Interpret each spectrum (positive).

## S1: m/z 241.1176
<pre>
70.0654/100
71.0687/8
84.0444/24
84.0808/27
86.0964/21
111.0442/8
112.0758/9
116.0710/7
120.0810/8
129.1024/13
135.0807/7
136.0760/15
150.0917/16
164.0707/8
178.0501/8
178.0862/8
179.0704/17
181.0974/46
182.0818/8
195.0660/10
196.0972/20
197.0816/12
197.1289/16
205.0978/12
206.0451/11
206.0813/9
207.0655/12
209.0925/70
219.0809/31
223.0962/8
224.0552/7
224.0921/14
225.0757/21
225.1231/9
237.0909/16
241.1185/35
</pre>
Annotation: Precursor loses CH4O to 209.0925, CO2 to 197.1289, CH3NO to 196.0972, C2H4O2 to 181.0974. Tentative formulas, best first: C11H17N2O4+ 0.82. Top candidate: [M+H]+ of C11H16N2O4. If C11H17N2O4+: fragments: 224.0921 C11H14NO4+, 209.0925 C10H13N2O3+, 206.0813 C11H12NO3+, 205.0978 C11H13N2O2+, 197.1289 C10H17N2O2+, 197.0816 C10H13O4+, 196.0972 C10H14NO3+, 195.0660 C10H11O4+, 182.0818 C9H12NO3+, 181.0974 C9H13N2O2+, 179.0704 C10H11O3+, 178.0862 C10H12NO2+, 178.0501 C9H8NO3+, 164.0707 C9H10NO2+, 150.0917 C9H12NO+, 136.0760 C8H10NO+, 135.0807 C9H11O+, 129.1024 C6H13N2O+, 120.0810 C8H10N+, 116.0710 C5H10NO2+, 112.0758 C6H10NO+, 111.0442 C6H7O2+, 86.0964 C5H12N+, 84.0808 C5H10N+, 84.0444 C4H6NO+, 70.0654 C4H8N+. Retention 1.2 min.

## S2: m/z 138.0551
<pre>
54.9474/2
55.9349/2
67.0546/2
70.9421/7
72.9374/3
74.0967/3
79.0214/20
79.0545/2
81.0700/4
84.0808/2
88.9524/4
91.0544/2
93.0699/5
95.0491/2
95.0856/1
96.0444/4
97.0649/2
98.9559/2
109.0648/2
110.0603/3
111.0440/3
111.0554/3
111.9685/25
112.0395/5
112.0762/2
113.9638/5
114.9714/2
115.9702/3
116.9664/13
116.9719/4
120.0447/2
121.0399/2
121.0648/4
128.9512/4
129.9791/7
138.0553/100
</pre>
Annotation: Ion formula probably C7H8NO2+. Retention 1.2 min.

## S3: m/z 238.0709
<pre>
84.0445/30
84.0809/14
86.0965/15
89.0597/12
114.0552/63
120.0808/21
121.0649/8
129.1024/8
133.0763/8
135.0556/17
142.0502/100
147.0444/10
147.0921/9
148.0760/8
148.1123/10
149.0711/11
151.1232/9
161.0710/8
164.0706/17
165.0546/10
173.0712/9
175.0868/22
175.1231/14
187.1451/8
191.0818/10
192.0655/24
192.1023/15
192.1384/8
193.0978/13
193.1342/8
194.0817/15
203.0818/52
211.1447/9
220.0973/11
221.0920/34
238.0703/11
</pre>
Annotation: Likely formula C11H11NO5 ([M+H]+, ion C11H12NO5+). Retention 1.2 min.
Peaks: 238.0703: C11H12NO5+ precursor | 194.0817: C10H12NO3+ | 192.0655: C10H10NO3+ | 165.0546: C9H9O3+ | 164.0706: C9H10NO2+ | 148.0760: C9H10NO+ | 147.0444: C9H7O2+ | 142.0502: C6H8NO3+ | 121.0649: C8H9O+ | 120.0808: C8H10N+ | 114.0552: C5H8NO2+ | 84.0445: C4H6NO+

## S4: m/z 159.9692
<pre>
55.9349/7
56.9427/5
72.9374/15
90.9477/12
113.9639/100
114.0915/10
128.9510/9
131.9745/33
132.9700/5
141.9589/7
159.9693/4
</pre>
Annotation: Likely inorganic or metal-containing ion. Retention 1.2 min.

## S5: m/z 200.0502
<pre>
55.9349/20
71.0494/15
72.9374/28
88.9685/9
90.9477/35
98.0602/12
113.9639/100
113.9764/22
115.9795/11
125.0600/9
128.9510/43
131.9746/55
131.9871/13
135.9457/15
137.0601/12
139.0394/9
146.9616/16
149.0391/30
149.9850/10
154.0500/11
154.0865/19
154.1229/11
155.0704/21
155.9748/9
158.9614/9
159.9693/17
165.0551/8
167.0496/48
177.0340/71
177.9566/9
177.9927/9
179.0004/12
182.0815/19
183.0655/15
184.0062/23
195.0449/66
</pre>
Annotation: Precursor loses C5H8 to 131.9871. By mass alone: 155.0704 C8H11O3+, 139.0394 C7H7O3+, 137.0601 C8H9O2+, 125.0600 C7H9O2+, 98.0602 C5H8NO+, 71.0494 C4H7O+. Retention 1.2 min.

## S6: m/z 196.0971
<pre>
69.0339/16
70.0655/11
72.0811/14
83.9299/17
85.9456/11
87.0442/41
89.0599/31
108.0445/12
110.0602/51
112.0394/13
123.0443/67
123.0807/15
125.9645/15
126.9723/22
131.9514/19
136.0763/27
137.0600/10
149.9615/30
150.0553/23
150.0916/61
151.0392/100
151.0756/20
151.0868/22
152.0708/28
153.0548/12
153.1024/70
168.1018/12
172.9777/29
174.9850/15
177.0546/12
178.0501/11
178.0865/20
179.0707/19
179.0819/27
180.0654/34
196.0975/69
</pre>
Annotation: Ion formula probably C10H14NO3+. A better scan would help confirm this. Retention 1.2 min.
Peaks: 196.0975: C10H14NO3+ precursor | 180.0654: C9H10NO3+ | 179.0707: C10H11O3+ | 178.0865: C10H12NO2+ | 168.1018: C9H14NO2+ | 153.0548: C8H9O3+ | 152.0708: C8H10NO2+ | 151.0756: C9H11O2+ | 151.0392: C8H7O3+ | 150.0916: C9H12NO+ | 150.0553: C8H8NO2+ | 137.0600: C8H9O2+ | 136.0763: C8H10NO+ | 123.0807: C8H11O+ | 123.0443: C7H7O2+ | 112.0394: C5H6NO2+ | 110.0602: C6H8NO+ | 108.0445: C6H6NO+ | 89.0599: C4H9O2+ | 87.0442: C4H7O2+ | 72.0811: C4H10N+ | 70.0655: C4H8N+ | 69.0339: C4H5O+

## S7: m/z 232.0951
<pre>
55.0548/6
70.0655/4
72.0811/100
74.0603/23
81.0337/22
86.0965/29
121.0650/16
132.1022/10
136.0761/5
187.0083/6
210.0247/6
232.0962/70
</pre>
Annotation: By mass alone: 136.0761 C8H10NO+, 132.1022 C6H14NO2+, 121.0650 C8H9O+, 86.0965 C5H12N+, 81.0337 C5H5O+, 74.0603 C3H8NO+, 72.0811 C4H10N+, 55.0548 C4H7+. Possible markers: 86.0965 (leucine or isoleucine immonium). Retention 1.2 min.

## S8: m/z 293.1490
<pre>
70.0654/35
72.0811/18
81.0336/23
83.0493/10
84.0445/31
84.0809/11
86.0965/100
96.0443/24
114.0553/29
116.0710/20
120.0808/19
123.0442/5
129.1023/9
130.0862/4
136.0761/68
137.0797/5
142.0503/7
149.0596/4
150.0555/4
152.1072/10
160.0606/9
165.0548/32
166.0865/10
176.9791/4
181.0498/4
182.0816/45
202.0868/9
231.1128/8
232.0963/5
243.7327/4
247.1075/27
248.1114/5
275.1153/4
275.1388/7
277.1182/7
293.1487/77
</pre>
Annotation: Ion formula probably C15H21N2O4+. A better scan would help confirm this. Retention 1.2 min.
Peaks: 293.1487: C15H21N2O4+ precursor | 277.1182: C14H17N2O4+ | 275.1388: C15H19N2O3+ | 247.1075: C13H15N2O3+ | 232.0963: C13H14NO3+ | 231.1128: C13H15N2O2+ | 202.0868: C12H12NO2+ | 182.0816: C9H12NO3+ | 181.0498: C9H9O4+ | 166.0865: C9H12NO2+ | 165.0548: C9H9O3+ | 160.0606: C6H10NO4+ | 152.1072: C9H14NO+ | 150.0555: C8H8NO2+ | 149.0596: C9H9O2+ | 142.0503: C6H8NO3+ | 136.0761: C8H10NO+ | 130.0862: C6H12NO2+ | 129.1023: C6H13N2O+ | 123.0442: C7H7O2+ | 120.0808: C8H10N+ | 116.0710: C5H10NO2+ | 114.0553: C5H8NO2+ | 96.0443: C5H6NO+ | 86.0965: C5H12N+ | 84.0809: C5H10N+ | 84.0445: C4H6NO+ | 83.0493: C5H7O+ | 81.0336: C5H5O+ | 72.0811: C4H10N+ | 70.0654: C4H8N+

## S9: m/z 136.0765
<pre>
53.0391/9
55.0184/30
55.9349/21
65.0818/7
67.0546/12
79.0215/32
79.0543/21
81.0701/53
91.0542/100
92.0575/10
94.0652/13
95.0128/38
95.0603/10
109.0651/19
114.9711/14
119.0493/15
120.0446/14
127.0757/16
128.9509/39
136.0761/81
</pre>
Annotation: Precursor loses NH3 to 119.0493, HCN to 109.0651, C2H2O to 94.0652, CH3NO to 91.0542. By mass alone: 109.0651 C7H9O+, 94.0652 C6H8N+, 91.0542 C7H7+, 81.0701 C6H9+, 79.0543 C6H7+, 67.0546 C5H7+, 55.0184 C3H3O+, 53.0391 C4H5+. Possible markers: 91.0542 (benzyl or tropylium). Retention 1.2 min.

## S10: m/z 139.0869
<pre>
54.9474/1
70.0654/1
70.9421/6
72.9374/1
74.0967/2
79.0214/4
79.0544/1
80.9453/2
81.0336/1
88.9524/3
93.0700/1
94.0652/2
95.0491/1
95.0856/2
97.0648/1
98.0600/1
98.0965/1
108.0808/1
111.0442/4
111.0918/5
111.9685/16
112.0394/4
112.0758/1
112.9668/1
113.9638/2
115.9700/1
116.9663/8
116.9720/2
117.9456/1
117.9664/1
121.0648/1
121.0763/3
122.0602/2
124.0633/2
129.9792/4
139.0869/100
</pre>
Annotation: Ion formula probably C7H11N2O+. Possibly formed in the source. Retention 1.3 min.

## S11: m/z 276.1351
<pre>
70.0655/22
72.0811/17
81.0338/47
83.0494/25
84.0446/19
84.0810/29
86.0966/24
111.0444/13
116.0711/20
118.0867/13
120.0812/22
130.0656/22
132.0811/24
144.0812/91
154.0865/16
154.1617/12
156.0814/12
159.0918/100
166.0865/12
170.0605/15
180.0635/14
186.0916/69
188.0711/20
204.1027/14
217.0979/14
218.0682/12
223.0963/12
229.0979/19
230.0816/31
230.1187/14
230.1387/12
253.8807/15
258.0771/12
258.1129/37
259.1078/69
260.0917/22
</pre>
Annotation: Ion formula probably C14H18N3O3+. Class: Carboxylic acids and derivatives. Retention 1.3 min.
Peaks: 259.1078: C14H15N2O3+ | 230.0816: C13H12NO3+ | 229.0979: C13H13N2O2+ | 223.0963: C10H13N3O3+• | 218.0682: C11H10N2O3+• | 217.0979: C12H13N2O2+ | 204.1027: C12H14NO2+ | 188.0711: C11H10NO2+ | 186.0916: C12H12NO+ | 170.0605: C11H8NO+ | 166.0865: C9H12NO2+ | 159.0918: C10H11N2+ | 156.0814: C11H10N+ | 154.0865: C8H12NO2+ | 144.0812: C10H10N+ | 132.0811: C9H10N+ | 130.0656: C9H8N+ | 120.0812: C8H10N+ | 118.0867: C5H12NO2+ | 116.0711: C5H10NO2+ | 111.0444: C6H7O2+ | 86.0966: C5H12N+ | 84.0810: C5H10N+ | 84.0446: C4H6NO+ | 83.0494: C5H7O+ | 81.0338: C5H5O+ | 72.0811: C4H10N+ | 70.0655: C4H8N+
Candidates for C14H17N3O3 [M+H]+, with the chance of each: tryptophylalanine, CC(NC(=O)C(N)Cc1c[nH]c2ccccc12)C(=O)O: 39% | Alanyl-tryptophan, CC(N)C(=O)NC(Cc1c[nH]c2ccccc12)C(=O)O: 7% | other: 54%

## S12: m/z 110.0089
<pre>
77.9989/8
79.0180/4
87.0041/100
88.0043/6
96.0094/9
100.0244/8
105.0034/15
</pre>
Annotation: Reads as magnesium adduct ion (MgC3H4NO2+). Retention 1.3 min.

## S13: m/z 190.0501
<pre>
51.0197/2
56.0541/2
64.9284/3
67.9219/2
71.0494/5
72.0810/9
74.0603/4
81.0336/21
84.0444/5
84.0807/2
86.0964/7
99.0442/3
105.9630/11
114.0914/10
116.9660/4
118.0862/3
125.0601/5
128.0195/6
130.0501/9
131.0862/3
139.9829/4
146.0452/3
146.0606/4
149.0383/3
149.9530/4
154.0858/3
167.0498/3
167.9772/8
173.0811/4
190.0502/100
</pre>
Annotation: Ion formula probably C10H8NO3+. A better scan would help confirm this. Retention 1.3 min.

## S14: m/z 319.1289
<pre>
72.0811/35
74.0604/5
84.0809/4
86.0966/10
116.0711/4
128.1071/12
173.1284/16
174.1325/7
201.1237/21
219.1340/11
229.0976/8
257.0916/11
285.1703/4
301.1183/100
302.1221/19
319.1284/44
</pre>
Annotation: Ion formula probably C16H19N2O5+. A better scan would help confirm this. Retention 1.3 min.
Peaks: 319.1284: C16H19N2O5+ precursor | 301.1183: C16H17N2O4+ | 257.0916: C14H13N2O3+ | 229.0976: C13H13N2O2+ | 128.1071: C7H14NO+ | 116.0711: C5H10NO2+ | 86.0966: C5H12N+ | 84.0809: C5H10N+ | 74.0604: C3H8NO+ | 72.0811: C4H10N+
Candidates for C16H18N2O5 [M+H]+, with the chance of each: OCc1cc2c([nH]c3ccccc32)c(C(O)C(O)C(O)CO)n1: 7% | 1-(1H-perimidin-2-yl)pentane-1,2,3,4,5-pentol, OCC(O)C(O)C(O)C(O)C1=Nc2cccc3cccc(c23)N1: 3% | other: 90%

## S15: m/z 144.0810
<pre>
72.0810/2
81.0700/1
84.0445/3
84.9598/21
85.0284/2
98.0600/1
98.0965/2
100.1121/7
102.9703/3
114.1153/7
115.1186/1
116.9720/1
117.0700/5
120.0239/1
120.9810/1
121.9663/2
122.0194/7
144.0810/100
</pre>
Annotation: Ion formula probably C10H10N+. This ion alone may not settle the call. Retention 1.3 min.

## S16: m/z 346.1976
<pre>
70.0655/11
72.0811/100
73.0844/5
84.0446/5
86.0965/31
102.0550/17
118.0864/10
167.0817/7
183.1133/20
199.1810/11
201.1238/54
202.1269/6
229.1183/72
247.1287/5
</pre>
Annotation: Likely formula C15H27N3O6 ([M+H]+, ion C15H28N3O6+). Retention 1.3 min.
Peaks: 247.1287: C10H19N2O5+ | 229.1183: C10H17N2O4+ | 201.1238: C9H17N2O3+ | 199.1810: C11H23N2O+ | 183.1133: C9H15N2O2+ | 167.0817: C8H11N2O2+ | 118.0864: C5H12NO2+ | 102.0550: C4H8NO2+ | 86.0965: C5H12N+ | 84.0446: C4H6NO+ | 72.0811: C4H10N+ | 70.0655: C4H8N+
Candidates for C15H27N3O6 [M+H]+, with the chance of each: Val-Glu-Val, CC(C)C(N)C(=O)NC(CCC(=O)O)C(=O)NC(C(=O)O)C(C)C: 28% | Glu-Val-Val, CC(C)C(NC(=O)C(NC(=O)C(N)CCC(=O)O)C(C)C)C(=O)O: 10% | other: 62%
